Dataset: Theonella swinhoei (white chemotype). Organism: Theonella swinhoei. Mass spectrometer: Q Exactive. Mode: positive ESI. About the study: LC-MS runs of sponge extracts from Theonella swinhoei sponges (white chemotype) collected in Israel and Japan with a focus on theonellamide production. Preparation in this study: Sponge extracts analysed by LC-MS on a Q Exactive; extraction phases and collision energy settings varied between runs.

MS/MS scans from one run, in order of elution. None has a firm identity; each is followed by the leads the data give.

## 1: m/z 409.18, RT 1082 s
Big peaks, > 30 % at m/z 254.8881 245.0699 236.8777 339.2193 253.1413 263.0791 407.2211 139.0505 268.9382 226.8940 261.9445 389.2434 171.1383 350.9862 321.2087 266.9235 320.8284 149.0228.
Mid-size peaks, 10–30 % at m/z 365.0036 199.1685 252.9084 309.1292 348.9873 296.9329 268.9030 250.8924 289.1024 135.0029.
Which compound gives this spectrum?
By mass alone: 139.0505 C6H7N2O2+.

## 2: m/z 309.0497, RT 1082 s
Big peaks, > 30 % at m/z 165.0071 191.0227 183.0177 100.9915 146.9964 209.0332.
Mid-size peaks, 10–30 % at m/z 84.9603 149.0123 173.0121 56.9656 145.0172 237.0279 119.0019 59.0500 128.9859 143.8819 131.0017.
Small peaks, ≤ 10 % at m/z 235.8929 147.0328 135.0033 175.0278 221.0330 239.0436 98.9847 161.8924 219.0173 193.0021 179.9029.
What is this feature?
Reads as metal adduct ion. (p = 0.65)

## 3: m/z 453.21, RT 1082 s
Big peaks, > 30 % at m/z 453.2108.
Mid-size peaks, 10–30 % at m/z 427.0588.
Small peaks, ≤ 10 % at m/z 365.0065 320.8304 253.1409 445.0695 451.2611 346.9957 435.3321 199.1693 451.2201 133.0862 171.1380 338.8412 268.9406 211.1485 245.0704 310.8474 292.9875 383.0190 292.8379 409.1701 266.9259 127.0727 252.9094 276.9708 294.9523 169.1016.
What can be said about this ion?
By mass alone: 169.1016 C13H13+, 133.0862 C6H13O3+. Commonly read as 133.0862 (polyethylene glycol unit), though other structures fit.

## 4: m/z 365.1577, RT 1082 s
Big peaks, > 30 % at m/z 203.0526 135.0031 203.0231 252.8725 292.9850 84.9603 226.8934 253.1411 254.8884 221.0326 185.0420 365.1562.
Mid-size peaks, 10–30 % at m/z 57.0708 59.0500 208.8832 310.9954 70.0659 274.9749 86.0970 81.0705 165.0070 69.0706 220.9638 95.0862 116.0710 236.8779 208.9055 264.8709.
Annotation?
By mass alone: 116.0710 C5H10NO2+, 95.0862 C7H11+, 86.0970 C5H12N+, 81.0705 C6H9+, 70.0659 C4H8N+, 69.0706 C5H9+, 59.0500 C3H7O+. Commonly read as 86.0970 (leucine or isoleucine immonium), 70.0659 (proline immonium), though other structures fit.

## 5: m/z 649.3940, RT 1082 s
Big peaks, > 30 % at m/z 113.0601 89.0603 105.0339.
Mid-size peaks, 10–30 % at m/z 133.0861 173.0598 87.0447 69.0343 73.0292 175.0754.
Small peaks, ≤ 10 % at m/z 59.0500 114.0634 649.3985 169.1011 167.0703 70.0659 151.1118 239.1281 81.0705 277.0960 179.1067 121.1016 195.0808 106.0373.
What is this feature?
By mass alone: 133.0861 C6H13O3+, 113.0601 C6H9O2+, 89.0603 C4H9O2+, 87.0447 C4H7O2+, 73.0292 C3H5O2+, 69.0343 C4H5O+, 59.0500 C3H7O+. Commonly read as 133.0861 (polyethylene glycol unit), 89.0603 (polyethylene glycol unit), though other structures fit.

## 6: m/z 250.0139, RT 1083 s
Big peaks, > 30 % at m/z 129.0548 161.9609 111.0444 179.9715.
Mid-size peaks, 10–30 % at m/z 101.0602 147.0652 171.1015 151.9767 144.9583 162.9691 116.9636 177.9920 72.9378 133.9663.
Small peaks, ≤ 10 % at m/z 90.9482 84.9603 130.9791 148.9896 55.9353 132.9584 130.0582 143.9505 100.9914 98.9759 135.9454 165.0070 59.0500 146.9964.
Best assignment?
Probably not a sample metabolite as such: iron adduct ion, FeC8H10N4O2+. (p = 0.82)

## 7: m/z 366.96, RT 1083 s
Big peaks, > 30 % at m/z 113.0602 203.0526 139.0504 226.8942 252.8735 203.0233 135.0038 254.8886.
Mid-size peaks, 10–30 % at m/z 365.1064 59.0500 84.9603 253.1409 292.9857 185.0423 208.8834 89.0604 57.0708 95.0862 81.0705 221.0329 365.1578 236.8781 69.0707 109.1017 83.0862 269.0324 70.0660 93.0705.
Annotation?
By mass alone: 139.0504 C6H7N2O2+, 113.0602 C6H9O2+, 109.1017 C8H13+, 95.0862 C7H11+, 93.0705 C7H9+, 89.0604 C4H9O2+, 83.0862 C6H11+, 81.0705 C6H9+, 70.0660 C4H8N+, 69.0707 C5H9+, 59.0500 C3H7O+. Commonly read as 89.0604 (polyethylene glycol unit), though other structures fit.

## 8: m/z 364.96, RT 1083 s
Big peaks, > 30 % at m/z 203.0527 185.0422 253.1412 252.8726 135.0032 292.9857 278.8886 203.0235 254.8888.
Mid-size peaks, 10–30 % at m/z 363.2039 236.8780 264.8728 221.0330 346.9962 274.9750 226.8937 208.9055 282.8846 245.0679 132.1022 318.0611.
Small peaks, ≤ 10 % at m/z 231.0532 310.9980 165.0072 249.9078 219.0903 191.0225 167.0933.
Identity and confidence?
By mass alone: 132.1022 C6H14NO2+.

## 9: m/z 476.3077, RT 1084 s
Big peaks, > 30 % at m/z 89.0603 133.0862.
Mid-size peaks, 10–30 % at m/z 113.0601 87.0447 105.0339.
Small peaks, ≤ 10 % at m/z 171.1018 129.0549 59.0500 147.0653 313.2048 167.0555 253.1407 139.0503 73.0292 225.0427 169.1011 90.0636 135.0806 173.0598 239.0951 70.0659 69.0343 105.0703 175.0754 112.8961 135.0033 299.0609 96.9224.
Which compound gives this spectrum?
By mass alone: 139.0503 C6H7N2O2+, 133.0862 C6H13O3+, 129.0549 C6H9O3+, 113.0601 C6H9O2+, 89.0603 C4H9O2+, 87.0447 C4H7O2+, 73.0292 C3H5O2+, 59.0500 C3H7O+. Commonly read as 133.0862 (polyethylene glycol unit), 89.0603 (polyethylene glycol unit), though other structures fit.

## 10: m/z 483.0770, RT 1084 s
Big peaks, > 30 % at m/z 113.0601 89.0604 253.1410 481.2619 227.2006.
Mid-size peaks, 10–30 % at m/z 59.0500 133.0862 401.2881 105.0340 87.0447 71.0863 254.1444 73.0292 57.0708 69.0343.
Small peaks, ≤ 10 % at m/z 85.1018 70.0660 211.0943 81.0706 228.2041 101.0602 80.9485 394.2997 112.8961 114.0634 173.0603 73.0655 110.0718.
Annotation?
By mass alone: 133.0862 C6H13O3+, 113.0601 C6H9O2+, 110.0718 C5H8N3+, 101.0602 C5H9O2+, 89.0604 C4H9O2+, 87.0447 C4H7O2+, 85.1018 C6H13+, 81.0706 C6H9+, 73.0655 C4H9O+, 73.0292 C3H5O2+, 71.0863 C5H11+, 70.0660 C4H8N+, 69.0343 C4H5O+, 59.0500 C3H7O+. Commonly read as 133.0862 (polyethylene glycol unit), 89.0604 (polyethylene glycol unit), though other structures fit.

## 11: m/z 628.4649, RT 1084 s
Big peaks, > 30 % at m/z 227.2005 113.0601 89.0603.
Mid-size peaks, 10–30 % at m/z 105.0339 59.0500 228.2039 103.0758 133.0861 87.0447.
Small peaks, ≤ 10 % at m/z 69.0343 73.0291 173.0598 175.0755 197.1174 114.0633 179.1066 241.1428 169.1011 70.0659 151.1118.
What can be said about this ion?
By mass alone: 113.0601 C6H9O2+, 103.0758 C5H11O2+, 89.0603 C4H9O2+, 87.0447 C4H7O2+, 73.0291 C3H5O2+, 69.0343 C4H5O+, 59.0500 C3H7O+. Commonly read as 89.0603 (polyethylene glycol unit), though other structures fit.

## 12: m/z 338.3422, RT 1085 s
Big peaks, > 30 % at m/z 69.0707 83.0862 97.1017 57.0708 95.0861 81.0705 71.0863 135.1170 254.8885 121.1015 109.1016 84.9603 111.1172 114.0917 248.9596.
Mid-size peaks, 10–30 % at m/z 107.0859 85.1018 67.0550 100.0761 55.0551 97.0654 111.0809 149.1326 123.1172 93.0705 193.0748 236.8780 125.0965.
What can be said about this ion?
By mass alone: 135.1170 C10H15+, 125.0965 C8H13O+, 123.1172 C9H15+, 121.1015 C9H13+, 114.0917 C6H12NO+, 111.1172 C8H15+, 111.0809 C7H11O+, 109.1016 C8H13+, 107.0859 C8H11+, 100.0761 C5H10NO+, 97.1017 C7H13+, 97.0654 C6H9O+, 95.0861 C7H11+, 93.0705 C7H9+, 85.1018 C6H13+, 83.0862 C6H11+, 81.0705 C6H9+, 71.0863 C5H11+, 69.0707 C5H9+, 67.0550 C5H7+.

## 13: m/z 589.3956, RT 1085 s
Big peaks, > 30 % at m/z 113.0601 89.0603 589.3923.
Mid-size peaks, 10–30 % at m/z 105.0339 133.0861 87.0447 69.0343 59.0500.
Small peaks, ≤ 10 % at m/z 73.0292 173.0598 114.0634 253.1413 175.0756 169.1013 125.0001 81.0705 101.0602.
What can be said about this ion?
By mass alone: 133.0861 C6H13O3+, 113.0601 C6H9O2+, 89.0603 C4H9O2+, 87.0447 C4H7O2+, 73.0292 C3H5O2+, 69.0343 C4H5O+, 59.0500 C3H7O+. Commonly read as 133.0861 (polyethylene glycol unit), 89.0603 (polyethylene glycol unit), though other structures fit.

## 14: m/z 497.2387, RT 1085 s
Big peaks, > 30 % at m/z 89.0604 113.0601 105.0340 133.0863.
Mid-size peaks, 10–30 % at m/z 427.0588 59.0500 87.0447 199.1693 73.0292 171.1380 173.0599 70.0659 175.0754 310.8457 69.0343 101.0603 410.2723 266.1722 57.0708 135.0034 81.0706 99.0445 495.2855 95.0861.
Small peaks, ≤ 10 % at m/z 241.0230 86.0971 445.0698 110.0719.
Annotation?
By mass alone: 133.0863 C6H13O3+, 113.0601 C6H9O2+, 110.0719 C5H8N3+, 101.0603 C5H9O2+, 99.0445 C5H7O2+, 95.0861 C7H11+, 89.0604 C4H9O2+, 87.0447 C4H7O2+, 86.0971 C5H12N+, 81.0706 C6H9+, 73.0292 C3H5O2+, 70.0659 C4H8N+, 69.0343 C4H5O+. Commonly read as 133.0863 (polyethylene glycol unit), 89.0604 (polyethylene glycol unit), 70.0659 (proline immonium), though other structures fit.

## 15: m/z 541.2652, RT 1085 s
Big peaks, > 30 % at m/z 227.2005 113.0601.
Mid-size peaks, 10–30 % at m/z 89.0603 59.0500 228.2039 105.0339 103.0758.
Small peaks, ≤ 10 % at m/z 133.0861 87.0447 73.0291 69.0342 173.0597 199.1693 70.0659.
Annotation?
By mass alone: 133.0861 C6H13O3+, 113.0601 C6H9O2+, 103.0758 C5H11O2+, 89.0603 C4H9O2+, 87.0447 C4H7O2+, 73.0291 C3H5O2+, 59.0500 C3H7O+. Commonly read as 89.0603 (polyethylene glycol unit), though other structures fit.

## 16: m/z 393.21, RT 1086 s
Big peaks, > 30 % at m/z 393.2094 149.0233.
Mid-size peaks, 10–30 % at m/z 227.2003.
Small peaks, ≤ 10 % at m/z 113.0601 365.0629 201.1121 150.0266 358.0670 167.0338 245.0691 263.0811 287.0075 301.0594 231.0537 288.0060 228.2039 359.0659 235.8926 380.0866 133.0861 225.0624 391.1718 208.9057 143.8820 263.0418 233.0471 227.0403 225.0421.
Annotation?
By mass alone: 133.0861 C6H13O3+, 113.0601 C6H9O2+.

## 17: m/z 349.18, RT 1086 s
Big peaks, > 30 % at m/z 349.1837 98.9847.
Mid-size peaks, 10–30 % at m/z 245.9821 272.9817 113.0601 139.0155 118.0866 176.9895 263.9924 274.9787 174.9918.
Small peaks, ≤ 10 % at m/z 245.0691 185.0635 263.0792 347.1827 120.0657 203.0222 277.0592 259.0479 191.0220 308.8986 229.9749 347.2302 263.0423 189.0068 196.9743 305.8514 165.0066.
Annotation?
By mass alone: 120.0657 C4H10NO3+, 118.0866 C5H12NO2+, 113.0601 C6H9O2+.

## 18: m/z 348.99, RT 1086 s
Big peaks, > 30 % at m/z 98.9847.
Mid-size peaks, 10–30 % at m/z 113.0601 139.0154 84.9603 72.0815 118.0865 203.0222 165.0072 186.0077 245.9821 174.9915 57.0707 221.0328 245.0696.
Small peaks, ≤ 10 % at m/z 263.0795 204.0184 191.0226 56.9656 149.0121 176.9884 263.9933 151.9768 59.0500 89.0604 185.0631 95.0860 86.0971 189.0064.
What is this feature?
By mass alone: 118.0865 C5H12NO2+, 113.0601 C6H9O2+, 95.0860 C7H11+, 89.0604 C4H9O2+, 86.0971 C5H12N+, 72.0815 C4H10N+, 59.0500 C3H7O+, 57.0707 C4H9+.

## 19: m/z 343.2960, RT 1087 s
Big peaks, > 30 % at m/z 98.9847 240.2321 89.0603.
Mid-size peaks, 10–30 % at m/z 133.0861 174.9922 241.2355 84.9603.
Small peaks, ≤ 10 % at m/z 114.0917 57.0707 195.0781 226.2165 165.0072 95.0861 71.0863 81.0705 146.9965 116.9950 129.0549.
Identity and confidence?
By mass alone: 133.0861 C6H13O3+, 114.0917 C6H12NO+, 89.0603 C4H9O2+. Commonly read as 133.0861 (polyethylene glycol unit), 89.0603 (polyethylene glycol unit), though other structures fit.
